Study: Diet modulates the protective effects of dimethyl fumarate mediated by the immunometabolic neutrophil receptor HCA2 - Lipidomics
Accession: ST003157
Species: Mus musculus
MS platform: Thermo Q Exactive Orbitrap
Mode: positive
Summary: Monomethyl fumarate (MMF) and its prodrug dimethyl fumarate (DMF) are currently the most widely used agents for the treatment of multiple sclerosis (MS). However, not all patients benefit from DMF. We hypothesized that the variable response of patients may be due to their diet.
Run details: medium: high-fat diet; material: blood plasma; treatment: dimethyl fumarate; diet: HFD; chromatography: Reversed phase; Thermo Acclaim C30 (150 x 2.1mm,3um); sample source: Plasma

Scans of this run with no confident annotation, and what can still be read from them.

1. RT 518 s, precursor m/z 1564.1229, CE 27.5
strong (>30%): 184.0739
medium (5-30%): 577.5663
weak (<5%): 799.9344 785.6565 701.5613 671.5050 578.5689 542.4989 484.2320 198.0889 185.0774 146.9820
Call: Probably PC 36:4, C44H80NO8P, as [2M+H]+. Another ion of the same compound would help confirm this. Estimated probability 0.80.
Peak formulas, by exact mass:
- 184.0739 C5H15NO4P+

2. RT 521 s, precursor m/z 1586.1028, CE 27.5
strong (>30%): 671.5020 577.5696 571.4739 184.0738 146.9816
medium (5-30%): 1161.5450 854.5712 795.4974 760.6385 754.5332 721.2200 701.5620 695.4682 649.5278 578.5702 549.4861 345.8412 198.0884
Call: Composition C88H160N2NaO16P2+; not identified further. Another ion of the same compound would help confirm this. Some main peaks are unassigned, so the spectrum may be mixed.

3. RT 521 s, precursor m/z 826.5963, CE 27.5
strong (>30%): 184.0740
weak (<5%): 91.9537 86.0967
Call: Tentatively the lipid PC 38:4;O (C46H84NO9P, [M+H]+). This scan alone may not settle the call. Estimated probability 0.67.
Peak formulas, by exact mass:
- 184.0740 C5H15NO4P+
- 86.0967 C5H12N+

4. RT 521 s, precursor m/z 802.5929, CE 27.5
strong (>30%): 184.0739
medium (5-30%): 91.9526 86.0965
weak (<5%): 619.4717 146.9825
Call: Probably PC 36:2;O, C44H84NO9P, as [M+H]+. This scan alone may not settle the call. Estimated probability 0.86.
Peak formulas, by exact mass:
- 619.4717 C34H68O7P+
- 184.0739 C5H15NO4P+
- 86.0965 C5H12N+

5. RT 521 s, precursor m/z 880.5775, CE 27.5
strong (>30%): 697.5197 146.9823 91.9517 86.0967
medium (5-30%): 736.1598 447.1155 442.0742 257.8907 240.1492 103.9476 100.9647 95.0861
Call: Probably PC 42:8, C50H84NO8P, as [M+Na]+. Another ion of the same compound would help confirm this. Estimated probability 0.79.
Peak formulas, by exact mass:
- 146.9823 C2H5NaO4P+
- 95.0861 C7H11+
- 86.0967 C5H12N+

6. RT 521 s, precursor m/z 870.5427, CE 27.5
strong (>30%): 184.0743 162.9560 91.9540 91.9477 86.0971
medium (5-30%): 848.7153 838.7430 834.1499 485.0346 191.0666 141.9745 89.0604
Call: Probably PC 40:7, C48H82NO8P, as [M+K]+. Another ion of the same compound would help confirm this. Estimated probability 0.82.
Peak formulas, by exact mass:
- 162.9560 C2H5KO4P+
- 86.0971 C5H12N+

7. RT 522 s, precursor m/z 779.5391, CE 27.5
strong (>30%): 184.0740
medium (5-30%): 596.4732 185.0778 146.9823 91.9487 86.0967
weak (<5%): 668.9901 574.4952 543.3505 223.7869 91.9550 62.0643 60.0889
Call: Composition C42H78NNaO8P+; not identified further. Likely class: Glycerophospholipids. The selected precursor is its M+1 isotope peak. Estimated probability 0.93.

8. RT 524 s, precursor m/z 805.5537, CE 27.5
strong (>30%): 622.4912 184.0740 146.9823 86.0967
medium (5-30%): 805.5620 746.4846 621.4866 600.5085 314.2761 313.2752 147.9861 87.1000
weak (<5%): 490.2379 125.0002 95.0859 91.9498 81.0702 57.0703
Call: Precursor loses C3H9N to 746.4846. By mass alone: 86.0967 C5H12N+.

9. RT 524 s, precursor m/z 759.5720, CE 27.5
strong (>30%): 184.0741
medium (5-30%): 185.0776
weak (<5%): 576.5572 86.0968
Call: Probably PC 34:2, C42H80NO8P, as [M+H]+. The selected precursor is its M+1 isotope peak. Estimated probability 0.89.

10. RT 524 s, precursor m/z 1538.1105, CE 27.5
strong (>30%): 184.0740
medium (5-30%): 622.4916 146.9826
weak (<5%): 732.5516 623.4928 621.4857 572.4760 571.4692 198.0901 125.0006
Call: Lipid PC 34:2 (C42H80NO8P, [2M+Na]+); chains and positions are not fixed. Another ion of the same compound would help confirm this. Estimated probability 0.92.
Peak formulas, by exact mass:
- 146.9826 C2H5NaO4P+

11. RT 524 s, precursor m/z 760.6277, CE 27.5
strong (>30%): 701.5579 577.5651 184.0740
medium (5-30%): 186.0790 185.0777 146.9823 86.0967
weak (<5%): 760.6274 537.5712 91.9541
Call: Composition C43H87NO7P+; not identified further. This scan alone may not settle the call.

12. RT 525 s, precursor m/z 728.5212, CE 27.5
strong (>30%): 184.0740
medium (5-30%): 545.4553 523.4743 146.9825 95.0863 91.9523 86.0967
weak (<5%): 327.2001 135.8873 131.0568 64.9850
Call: Best ion formula, uncertain: C38H76NNaO8P+. Likely class: Glycerophospholipids. Estimated probability 0.87.
Peak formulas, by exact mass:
- 146.9825 C2H5NaO4P+
- 95.0863 C7H11+
- 86.0967 C5H12N+

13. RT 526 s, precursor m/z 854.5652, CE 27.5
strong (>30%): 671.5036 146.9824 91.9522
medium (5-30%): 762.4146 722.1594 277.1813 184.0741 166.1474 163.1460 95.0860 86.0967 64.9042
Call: C48H82NNaO8P+; most likely C48H82NO8P as [M+Na]+. No structure assigned. Estimated probability 0.74.
Peak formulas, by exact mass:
- 277.1813 C17H25O3+
- 146.9824 C2H5NaO4P+
- 95.0860 C7H11+
- 86.0967 C5H12N+

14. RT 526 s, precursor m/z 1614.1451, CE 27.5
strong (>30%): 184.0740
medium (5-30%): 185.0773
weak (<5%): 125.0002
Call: Best ion formula, uncertain: C90H164N2NaO16P2+.

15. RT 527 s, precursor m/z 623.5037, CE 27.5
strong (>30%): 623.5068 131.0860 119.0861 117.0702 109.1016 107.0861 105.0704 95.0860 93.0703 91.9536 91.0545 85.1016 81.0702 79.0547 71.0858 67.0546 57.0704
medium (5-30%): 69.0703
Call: Best ion formula, uncertain: C41H67O4+.
Peak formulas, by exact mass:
- 623.5068 C41H67O4+ precursor
- 131.0860 C10H11+
- 119.0861 C9H11+
- 117.0702 C9H9+
- 109.1016 C8H13+
- 107.0861 C8H11+
- 105.0704 C8H9+
- 95.0860 C7H11+
- 93.0703 C7H9+
- 91.0545 C7H7+
- 85.1016 C6H13+
- 81.0702 C6H9+
- 79.0547 C6H7+
- 71.0858 C5H11+
- 69.0703 C5H9+
- 67.0546 C5H7+
- 57.0704 C4H9+

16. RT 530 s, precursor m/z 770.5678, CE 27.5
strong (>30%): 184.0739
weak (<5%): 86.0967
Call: Best ion formula, uncertain: C43H81NO8P+.
Peak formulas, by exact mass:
- 184.0739 C5H15NO4P+

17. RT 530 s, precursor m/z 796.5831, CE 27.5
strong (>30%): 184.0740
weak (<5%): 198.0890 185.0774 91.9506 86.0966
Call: Best ion formula, uncertain: C45H83NO8P+. Likely class: Glycerophospholipids. Estimated probability 0.88.
Peak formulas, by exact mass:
- 198.0890 C6H17NO4P+
- 184.0740 C5H15NO4P+
- 86.0966 C5H12N+

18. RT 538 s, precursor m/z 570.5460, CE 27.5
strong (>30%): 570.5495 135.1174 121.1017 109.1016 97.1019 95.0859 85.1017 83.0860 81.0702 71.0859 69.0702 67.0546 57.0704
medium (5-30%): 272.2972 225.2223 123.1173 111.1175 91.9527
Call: Formula candidates: C35H72NO4+ (97% of fragment height). Assuming C35H72NO4+: fragment formulas: 272.2972 C17H38NO+, 225.2223 C15H29O+, 135.1174 C10H15+, 123.1173 C9H15+, 121.1017 C9H13+, 111.1175 C8H15+, 109.1016 C8H13+, 97.1019 C7H13+, 95.0859 C7H11+, 85.1017 C6H13+, 83.0860 C6H11+, 81.0702 C6H9+, 71.0859 C5H11+, 69.0702 C5H9+, 67.0546 C5H7+, 57.0704 C4H9+.

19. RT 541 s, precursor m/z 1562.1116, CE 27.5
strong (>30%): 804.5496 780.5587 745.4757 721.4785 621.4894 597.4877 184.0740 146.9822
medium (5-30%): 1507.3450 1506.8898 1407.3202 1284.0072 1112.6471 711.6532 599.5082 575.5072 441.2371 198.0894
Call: Best ion formula, uncertain: C86H160N2NaO16P2+. Another ion of the same compound would help confirm this. Some main peaks are unassigned, so the spectrum may be mixed.

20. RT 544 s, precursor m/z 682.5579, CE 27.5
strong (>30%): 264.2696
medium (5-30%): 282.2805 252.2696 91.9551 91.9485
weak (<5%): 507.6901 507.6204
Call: Probably HexCer 34:1;O2, C40H77NO8, as [M+H-H2O]+. Estimated probability 0.79.
Peak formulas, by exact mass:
- 282.2805 C18H36NO+
- 264.2696 C18H34N+
- 252.2696 C17H34N+

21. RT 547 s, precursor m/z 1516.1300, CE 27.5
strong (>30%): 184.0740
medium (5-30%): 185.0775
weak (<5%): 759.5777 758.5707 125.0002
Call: Lipid PC 34:2 (C42H80NO8P, [2M+H]+); chains and positions are not fixed. Another ion of the same compound would help confirm this. Estimated probability 0.92.
Peak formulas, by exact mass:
- 184.0740 C5H15NO4P+

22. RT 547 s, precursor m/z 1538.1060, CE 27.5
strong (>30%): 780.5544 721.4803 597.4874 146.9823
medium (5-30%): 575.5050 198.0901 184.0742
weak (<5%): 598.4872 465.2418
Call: Composition C84H160N2NaO16P2+; not identified further. Another ion of the same compound would help confirm this. Some main peaks are unassigned, so the spectrum may be mixed.

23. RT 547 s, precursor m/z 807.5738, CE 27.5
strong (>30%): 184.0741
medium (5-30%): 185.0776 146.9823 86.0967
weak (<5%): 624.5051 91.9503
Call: Lipid PC 38:6 (C46H80NO8P, [M+H]+); chains and positions are not fixed. The selected precursor is its M+1 isotope peak. Estimated probability 0.91.

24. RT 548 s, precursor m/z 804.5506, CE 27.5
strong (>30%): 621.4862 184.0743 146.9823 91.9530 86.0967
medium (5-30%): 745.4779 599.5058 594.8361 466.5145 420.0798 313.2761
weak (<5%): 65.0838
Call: C44H80NNaO8P+; most likely C44H80NO8P as [M+Na]+. No structure assigned. Likely class: Glycerophospholipids. Estimated probability 0.77.
Peak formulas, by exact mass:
- 745.4779 C41H71NaO8P+ (C3H9N lost)
- 313.2761 C19H37O3+
- 146.9823 C2H5NaO4P+
- 86.0967 C5H12N+

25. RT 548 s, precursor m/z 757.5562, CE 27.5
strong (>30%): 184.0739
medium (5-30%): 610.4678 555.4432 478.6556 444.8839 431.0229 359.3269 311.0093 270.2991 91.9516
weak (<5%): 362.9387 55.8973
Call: Probably PC 34:3, C42H78NO8P, as [M+H]+. The selected precursor is its M+1 isotope peak. Estimated probability 0.71. The spectrum may be mixed.
